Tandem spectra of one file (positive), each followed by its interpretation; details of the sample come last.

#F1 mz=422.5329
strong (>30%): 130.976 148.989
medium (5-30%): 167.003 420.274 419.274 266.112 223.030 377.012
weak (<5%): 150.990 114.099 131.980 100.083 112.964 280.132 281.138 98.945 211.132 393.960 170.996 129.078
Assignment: Likely inorganic or metal-containing ion. (p = 0.80). tR 285 s.

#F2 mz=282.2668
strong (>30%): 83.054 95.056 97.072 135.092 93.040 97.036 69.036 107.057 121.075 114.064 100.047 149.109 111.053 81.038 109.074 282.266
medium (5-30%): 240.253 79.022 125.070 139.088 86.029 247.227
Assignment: Unknown. tR 361 s.

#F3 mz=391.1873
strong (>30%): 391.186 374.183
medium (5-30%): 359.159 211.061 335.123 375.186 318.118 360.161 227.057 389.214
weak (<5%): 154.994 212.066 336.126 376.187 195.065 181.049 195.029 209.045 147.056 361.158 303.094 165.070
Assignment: Precursor loses C4H8 to 335.123. Candidate ion formulas, none certain: C20H27N2O6+, score 0.42. tR 267 s.

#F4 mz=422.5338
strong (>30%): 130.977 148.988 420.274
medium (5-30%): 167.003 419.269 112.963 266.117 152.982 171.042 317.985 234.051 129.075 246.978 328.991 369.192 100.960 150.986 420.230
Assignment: Likely inorganic or metal-containing ion. (p = 0.80). tR 287 s.

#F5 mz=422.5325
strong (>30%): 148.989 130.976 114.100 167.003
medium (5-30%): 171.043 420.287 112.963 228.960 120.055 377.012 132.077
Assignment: Likely inorganic or metal-containing ion. A better scan would help confirm this. (p = 0.78). tR 323 s.

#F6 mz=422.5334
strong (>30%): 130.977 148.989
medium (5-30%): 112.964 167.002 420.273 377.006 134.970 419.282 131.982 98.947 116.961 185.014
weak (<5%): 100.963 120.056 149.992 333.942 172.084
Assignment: Likely inorganic or metal-containing ion. (p = 0.80). tR 288 s.

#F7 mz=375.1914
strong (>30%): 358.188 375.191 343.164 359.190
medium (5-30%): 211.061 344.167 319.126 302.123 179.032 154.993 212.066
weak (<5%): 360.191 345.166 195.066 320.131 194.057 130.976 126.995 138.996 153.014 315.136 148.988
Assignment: Ion formula probably C20H27N2O5+. Another ion of the same compound would help confirm this. (p = 0.60). tR 280 s.
Peaks:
  375.191 C20H27N2O5+ (precursor)
  358.188 C20H26N2O4+•
  343.164 C19H23N2O4+ (loss of CH4O)

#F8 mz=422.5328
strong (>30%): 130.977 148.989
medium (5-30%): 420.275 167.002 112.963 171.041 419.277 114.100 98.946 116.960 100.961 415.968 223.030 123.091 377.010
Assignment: Likely inorganic or metal-containing ion. (p = 0.80). tR 289 s.

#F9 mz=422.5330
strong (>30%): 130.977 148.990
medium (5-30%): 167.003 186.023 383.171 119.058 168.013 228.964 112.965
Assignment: Likely inorganic or metal-containing ion. A better scan would help confirm this. (p = 0.78). tR 321 s.

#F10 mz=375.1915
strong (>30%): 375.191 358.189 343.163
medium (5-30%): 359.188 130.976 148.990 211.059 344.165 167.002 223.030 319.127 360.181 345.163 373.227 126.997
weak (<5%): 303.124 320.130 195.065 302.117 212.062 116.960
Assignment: Ion formula probably C20H27N2O5+. Another ion of the same compound would help confirm this. tR 282 s.

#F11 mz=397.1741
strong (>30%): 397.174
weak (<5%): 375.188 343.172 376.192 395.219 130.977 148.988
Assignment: Ion formula probably C20H26N2NaO5+. A better scan would help confirm this. tR 277 s.

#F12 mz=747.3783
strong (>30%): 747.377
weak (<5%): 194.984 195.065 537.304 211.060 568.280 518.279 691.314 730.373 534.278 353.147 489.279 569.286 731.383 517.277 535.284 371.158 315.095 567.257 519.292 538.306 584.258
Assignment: Precursor loses C4H8 to 691.314. Candidate ion formulas, none certain: C42H56N2O8P+, score 0.10. tR 325 s.

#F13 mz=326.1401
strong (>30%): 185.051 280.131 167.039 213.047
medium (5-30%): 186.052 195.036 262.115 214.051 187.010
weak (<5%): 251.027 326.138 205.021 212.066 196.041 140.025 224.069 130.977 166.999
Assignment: Ion formula probably C19H20NO4+. Much of the strong signal is not assigned to this ion. tR 280 s.

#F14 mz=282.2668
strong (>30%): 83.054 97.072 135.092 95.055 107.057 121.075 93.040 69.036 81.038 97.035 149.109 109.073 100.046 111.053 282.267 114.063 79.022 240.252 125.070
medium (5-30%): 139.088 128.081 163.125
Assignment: No confident match or formula. tR 358 s.

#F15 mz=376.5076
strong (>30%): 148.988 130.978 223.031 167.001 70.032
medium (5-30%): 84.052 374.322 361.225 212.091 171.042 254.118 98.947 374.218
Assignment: Likely inorganic or metal-containing ion. A better scan would help confirm this. (p = 0.78). tR 266 s.

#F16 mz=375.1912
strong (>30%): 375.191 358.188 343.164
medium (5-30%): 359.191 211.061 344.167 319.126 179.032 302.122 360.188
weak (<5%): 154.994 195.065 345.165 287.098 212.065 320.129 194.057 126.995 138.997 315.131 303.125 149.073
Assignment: Ion formula probably C20H27N2O5+. Another ion of the same compound would help confirm this. tR 275 s.

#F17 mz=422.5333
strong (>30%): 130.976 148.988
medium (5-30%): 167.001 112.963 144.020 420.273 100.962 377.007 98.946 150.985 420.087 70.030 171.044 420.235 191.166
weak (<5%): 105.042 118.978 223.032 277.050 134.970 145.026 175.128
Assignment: Likely inorganic or metal-containing ion. (p = 0.80). tR 266 s.

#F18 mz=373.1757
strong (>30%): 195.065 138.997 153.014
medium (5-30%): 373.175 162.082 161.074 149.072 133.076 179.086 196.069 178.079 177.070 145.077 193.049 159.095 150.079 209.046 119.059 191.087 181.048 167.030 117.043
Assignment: Ion formula probably C20H25N2O5+. Another ion of the same compound would help confirm this. (p = 0.63). tR 340 s.
Peaks:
  373.175 C20H25N2O5+ (precursor)
  195.065 C10H11O4+ (loss of C10H14N2O)
  193.049 C10H9O4+ (loss of C10H16N2O)
  179.086 C14H11+ (loss of C6H14N2O5)
  178.079 C14H10+•
  177.070 C14H9+ (loss of C6H16N2O5)
  145.077 C9H9N2+
  133.076 C8H9N2+

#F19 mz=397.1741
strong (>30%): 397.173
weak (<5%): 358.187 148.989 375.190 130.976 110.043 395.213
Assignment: Ion formula probably C20H26N2NaO5+. A better scan would help confirm this. tR 275 s.

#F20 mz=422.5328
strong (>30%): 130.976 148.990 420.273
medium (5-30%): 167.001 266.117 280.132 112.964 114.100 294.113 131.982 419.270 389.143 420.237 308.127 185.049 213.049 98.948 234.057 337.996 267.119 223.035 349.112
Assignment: Likely inorganic or metal-containing ion. (p = 0.80). tR 283 s.

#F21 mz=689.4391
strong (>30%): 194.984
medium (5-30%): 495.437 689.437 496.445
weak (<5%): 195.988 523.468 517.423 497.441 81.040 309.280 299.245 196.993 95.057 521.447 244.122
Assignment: Ion formula probably C34H67NaO10P+. tR 367 s.
Peaks:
  689.437 C34H67NaO10P+ (precursor)
  495.437 C29H60NaO4+ (loss of C5H7O6P)

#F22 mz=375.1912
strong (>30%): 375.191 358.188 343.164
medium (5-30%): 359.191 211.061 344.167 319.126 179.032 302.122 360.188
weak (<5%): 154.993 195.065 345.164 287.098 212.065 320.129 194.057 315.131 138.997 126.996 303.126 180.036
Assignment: Ion formula probably C20H27N2O5+. Another ion of the same compound would help confirm this. tR 276 s.

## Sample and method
Organism listed for the study: Skin microbe isolates
MS platform: impact HD
Setting: human skin isolate
Medium: TSB
Extract: SPE HLB, 100% MeOH elution
Material: culture extract of skin isolate
Dataset: Human Skin Microbiome Isolates
